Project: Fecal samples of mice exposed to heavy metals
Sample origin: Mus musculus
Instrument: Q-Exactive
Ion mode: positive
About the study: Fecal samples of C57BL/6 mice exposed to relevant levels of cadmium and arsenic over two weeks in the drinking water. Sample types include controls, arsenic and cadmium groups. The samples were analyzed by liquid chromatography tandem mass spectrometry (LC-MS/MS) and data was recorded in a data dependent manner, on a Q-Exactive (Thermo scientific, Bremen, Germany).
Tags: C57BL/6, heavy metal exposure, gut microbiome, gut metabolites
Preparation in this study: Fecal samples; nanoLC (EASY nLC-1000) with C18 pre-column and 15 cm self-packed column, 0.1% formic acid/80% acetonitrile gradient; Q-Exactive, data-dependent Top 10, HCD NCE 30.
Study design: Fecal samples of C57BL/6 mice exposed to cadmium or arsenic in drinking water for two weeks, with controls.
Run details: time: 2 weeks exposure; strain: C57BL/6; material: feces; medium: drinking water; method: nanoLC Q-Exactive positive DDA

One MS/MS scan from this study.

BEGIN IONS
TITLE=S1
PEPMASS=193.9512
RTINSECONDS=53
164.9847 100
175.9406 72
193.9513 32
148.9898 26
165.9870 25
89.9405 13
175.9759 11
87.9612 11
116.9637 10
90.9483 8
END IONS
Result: Reads as inorganic or metal-containing ion.
